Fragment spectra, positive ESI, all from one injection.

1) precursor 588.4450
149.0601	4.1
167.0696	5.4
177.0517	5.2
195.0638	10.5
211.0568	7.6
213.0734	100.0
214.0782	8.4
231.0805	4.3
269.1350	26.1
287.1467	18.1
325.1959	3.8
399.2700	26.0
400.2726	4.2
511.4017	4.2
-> Best ion formula, uncertain: C32H62NO8+. This scan alone may not settle the call. Some main peaks are unassigned, so the spectrum may be mixed. Observed at 15.5 min.

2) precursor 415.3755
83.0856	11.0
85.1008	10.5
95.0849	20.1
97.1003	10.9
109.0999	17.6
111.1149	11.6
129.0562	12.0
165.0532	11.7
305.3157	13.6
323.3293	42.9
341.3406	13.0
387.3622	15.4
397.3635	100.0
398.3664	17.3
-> Mass differences fit H2O to 397.3635. By mass alone: 97.1003 C7H13+, 95.0849 C7H11+, 85.1008 C6H13+, 83.0856 C6H11+. Observed at 15.4 min.

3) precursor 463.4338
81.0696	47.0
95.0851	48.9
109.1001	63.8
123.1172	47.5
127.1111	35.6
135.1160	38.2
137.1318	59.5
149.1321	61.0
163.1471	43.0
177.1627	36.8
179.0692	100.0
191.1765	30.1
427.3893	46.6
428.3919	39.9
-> By mass alone: 163.1471 C12H19+, 137.1318 C10H17+, 109.1001 C8H13+, 95.0851 C7H11+, 81.0696 C6H9+. Observed at 15.4 min.

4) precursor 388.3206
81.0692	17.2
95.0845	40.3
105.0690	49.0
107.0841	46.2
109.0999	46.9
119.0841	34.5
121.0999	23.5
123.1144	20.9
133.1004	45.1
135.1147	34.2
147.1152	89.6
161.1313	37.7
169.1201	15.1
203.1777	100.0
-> Best ion formula, uncertain: C25H42NO2+. This ion alone may not settle the call. Confidence 0.85. Observed at 15.4 min.
Peaks: 81.0692: C6H9+; 95.0845: C7H11+; 105.0690: C8H9+; 109.0999: C8H13+; 203.1777: C15H23+

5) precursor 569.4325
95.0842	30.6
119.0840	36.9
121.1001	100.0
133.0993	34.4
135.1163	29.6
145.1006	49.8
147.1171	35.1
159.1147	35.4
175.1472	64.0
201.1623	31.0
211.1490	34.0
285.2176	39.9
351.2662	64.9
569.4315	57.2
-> [M+H]+ of C40H56O2; a weak lead is Zeaxanthin, CC(C=CC=C(C)C=CC1=C(C)CC(O)CC1(C)C)=CC=CC=C(C)C=CC=C(C)C=CC1=C(C)CC(O)CC1(C)C or something close to it. Likely class: Prenol lipids. Confidence 0.62. Observed at 15.4 min.
Peaks: 95.0842: C7H11+; 145.1006: C11H13+; 201.1623: C15H21+; 351.2662: C25H35O+; 569.4315: precursor
Possible structures for C40H56O2 [M+H]+ (probability): Zeaxanthin, CC(C=CC=C(C)C=CC1=C(C)CC(O)CC1(C)C)=CC=CC=C(C)C=CC=C(C)C=CC1=C(C)CC(O)CC1(C)C: 0.47; something else: 0.53

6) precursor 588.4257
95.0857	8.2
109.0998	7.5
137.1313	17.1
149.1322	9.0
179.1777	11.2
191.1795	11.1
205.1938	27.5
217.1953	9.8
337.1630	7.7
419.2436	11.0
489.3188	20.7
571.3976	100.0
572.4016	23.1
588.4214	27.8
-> Ranked ion formulas (unconfirmed): C35H58NO6+ (73% of fragment height). Top candidate: [M+NH4]+ of C35H54O6. If C35H58NO6+: fragment formulas: 571.3976 C35H55O6+, 489.3188 C29H45O6+, 337.1630 C18H25O6+, 217.1953 C16H25+, 205.1938 C15H25+, 191.1795 C14H23+, 137.1313 C10H17+, 109.0998 C8H13+, 95.0857 C7H11+. Mass differences fit NH3 to 571.3976. Observed at 15.3 min.

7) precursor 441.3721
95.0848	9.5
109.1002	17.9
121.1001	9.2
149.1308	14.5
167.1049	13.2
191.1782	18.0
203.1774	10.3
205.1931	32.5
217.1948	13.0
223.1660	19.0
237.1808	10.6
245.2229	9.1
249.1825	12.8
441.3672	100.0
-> By mass alone: 109.1002 C8H13+, 95.0848 C7H11+. Observed at 15.8 min.

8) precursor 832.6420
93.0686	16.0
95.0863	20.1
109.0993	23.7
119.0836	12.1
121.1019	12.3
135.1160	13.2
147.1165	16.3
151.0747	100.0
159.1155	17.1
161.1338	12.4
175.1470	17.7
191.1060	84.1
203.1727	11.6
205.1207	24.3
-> Best ion formula, uncertain: C53H86NO6+. Confidence 0.61. Observed at 15.3 min.
Peaks: 93.0686: C7H9+; 151.0747: C9H11O2+; 159.1155: C12H15+; 191.1060: C12H15O2+; 205.1207: C13H17O2+

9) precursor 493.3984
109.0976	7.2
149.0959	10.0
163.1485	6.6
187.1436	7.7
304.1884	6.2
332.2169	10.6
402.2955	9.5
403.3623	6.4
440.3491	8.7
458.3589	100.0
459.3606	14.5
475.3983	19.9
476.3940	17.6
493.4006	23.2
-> Best ion formula, uncertain: C29H53N2O4+. Observed at 15.3 min.

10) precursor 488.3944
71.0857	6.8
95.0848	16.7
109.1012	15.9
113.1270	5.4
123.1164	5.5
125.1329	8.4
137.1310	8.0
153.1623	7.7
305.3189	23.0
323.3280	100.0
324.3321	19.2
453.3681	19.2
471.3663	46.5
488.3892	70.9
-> Mass differences fit NH3 to 471.3663. By mass alone: 109.1012 C8H13+, 95.0848 C7H11+, 71.0857 C5H11+. Observed at 15.3 min.

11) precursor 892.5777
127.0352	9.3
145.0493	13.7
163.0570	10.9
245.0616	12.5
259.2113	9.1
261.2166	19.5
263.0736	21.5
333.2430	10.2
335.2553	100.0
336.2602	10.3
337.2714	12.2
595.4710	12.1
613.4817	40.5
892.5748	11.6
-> Unassigned. Observed at 15.3 min.

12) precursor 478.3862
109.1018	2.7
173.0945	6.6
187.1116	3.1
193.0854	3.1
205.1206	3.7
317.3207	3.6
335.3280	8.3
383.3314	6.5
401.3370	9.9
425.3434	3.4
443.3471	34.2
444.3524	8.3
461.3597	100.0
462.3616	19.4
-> Best ion formula, uncertain: C29H52NO4+. This ion alone may not settle the call. Confidence 0.74. Observed at 15.3 min.
Peaks: 173.0945: C12H13O+; 461.3597: C29H49O4+ (loss of NH3)

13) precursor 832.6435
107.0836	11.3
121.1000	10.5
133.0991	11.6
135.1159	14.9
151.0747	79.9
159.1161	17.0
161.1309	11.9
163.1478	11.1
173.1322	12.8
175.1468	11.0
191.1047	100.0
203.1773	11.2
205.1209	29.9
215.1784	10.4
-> Best ion formula, uncertain: C53H86NO6+. Confidence 0.61. Observed at 15.8 min.
Peaks: 151.0747: C9H11O2+; 159.1161: C12H15+; 163.1478: C12H19+; 205.1209: C13H17O2+; 215.1784: C16H23+

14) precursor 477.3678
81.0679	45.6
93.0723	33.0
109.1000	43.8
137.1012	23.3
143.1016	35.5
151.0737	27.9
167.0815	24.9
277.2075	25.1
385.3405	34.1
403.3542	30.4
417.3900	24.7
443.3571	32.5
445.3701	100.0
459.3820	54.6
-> By mass alone: 109.1000 C8H13+. Observed at 15.5 min.

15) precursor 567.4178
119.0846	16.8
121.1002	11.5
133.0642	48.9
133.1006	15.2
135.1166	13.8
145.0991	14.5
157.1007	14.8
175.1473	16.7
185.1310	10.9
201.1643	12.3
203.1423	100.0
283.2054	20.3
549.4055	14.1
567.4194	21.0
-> [M+H]+ of C40H54O2; a weak lead is 4'-hydroxyechinenone, CC(C=CC=C(C)C=CC1=C(C)C(=O)CCC1(C)C)=CC=CC=C(C)C=CC=C(C)C=CC1=C(C)C(O)CCC1(C)C or something close to it. Confidence 0.50. Observed at 15.3 min.
Peaks: 119.0846: C9H11+; 133.0642: C9H9O+; 157.1007: C12H13+; 185.1310: C14H17+; 203.1423: C14H19O+; 283.2054: C20H27O+; 549.4055: C40H53O+ (loss of H2O); 567.4194: precursor
Possible structures for C40H54O2 [M+H]+ (probability): 3'-Hydroxyechinenone, CC(C=CC=C(C)C=CC1=C(C)CC(O)CC1(C)C)=CC=CC=C(C)C=CC=C(C)C=CC1=C(C)C(=O)CCC1(C)C: 0.17; 4'-hydroxyechinenone, CC(C=CC=C(C)C=CC1=C(C)C(=O)CCC1(C)C)=CC=CC=C(C)C=CC=C(C)C=CC1=C(C)C(O)CCC1(C)C: 0.10; CC(C=CC=C(C)C=CC1=C(C)C(=O)CCC1(C)C)=CC=CC=C(C)C=CC=C(C)C=CC1=C(C)CCC(O)C1(C)C: 0.04; something else: 0.69

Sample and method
Source given for the study: eudicotyledons
Acquired on: Maxis II q-TOF
Preparation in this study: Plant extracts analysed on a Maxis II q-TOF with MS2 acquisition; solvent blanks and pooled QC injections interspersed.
Study: Various plant parts
